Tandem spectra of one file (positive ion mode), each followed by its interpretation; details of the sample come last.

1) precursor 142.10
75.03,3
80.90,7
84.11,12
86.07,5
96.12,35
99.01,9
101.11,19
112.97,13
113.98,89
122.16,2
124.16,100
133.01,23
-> Best ion formula, uncertain: C6H12N3O+. A better scan would help confirm this. Retention time: 15.5 min. Energy setting: 35.

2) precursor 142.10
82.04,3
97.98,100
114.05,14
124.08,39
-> Best ion formula, uncertain: C6H12N3O+. A better scan would help confirm this. Retention time: 15.5 min. Energy setting: 35.

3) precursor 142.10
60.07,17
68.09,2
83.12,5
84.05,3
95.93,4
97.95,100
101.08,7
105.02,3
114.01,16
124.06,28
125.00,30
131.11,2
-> Best ion formula, uncertain: C6H12N3O+. A better scan would help confirm this. Retention time: 15.6 min. Energy setting: 35.

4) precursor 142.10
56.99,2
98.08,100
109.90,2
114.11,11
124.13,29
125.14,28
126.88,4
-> Best ion formula, uncertain: C6H12N3O+. A better scan would help confirm this. Retention time: 15.6 min. Energy setting: 35.

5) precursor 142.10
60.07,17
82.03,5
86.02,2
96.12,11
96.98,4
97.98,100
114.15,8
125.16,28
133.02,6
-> Best ion formula, uncertain: C6H12N3O+. A better scan would help confirm this. Retention time: 15.7 min. Energy setting: 35.

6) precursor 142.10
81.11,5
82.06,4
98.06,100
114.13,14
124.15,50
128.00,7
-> Best ion formula, uncertain: C6H12N3O+. Retention time: 15.6 min. Energy setting: 35.

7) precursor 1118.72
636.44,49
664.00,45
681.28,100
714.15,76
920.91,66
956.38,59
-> [M+NH4]+ of C60H92N8O11; a weak lead is Aureobasidin A, CCC(C)C1NC(=O)C2CCCN2C(=O)C(Cc2ccccc2)N(C)C(=O)C(Cc2ccccc2)NC(=O)C(C(C)C)N(C)C(=O)C(C(C)CC)OC(=O)C(C(C)(C)O)N(C)C(=O)C(CC(C)C)NC(=O)C(C(C)C)N(C)C1=O or something close to it. Retention time: 15.4 min. Energy setting: 35.

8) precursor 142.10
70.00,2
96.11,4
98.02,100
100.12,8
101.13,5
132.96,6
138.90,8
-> Best ion formula, uncertain: C6H12N3O+. Retention time: 15.4 min. Energy setting: 35.

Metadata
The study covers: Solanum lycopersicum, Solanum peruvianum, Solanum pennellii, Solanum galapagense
Instrument: LTQ-FT (Thermo Fisher Scientific)
Sample: tissue: fruit; cultivar: LA0372; organism: Solanum peruvianum
Dataset: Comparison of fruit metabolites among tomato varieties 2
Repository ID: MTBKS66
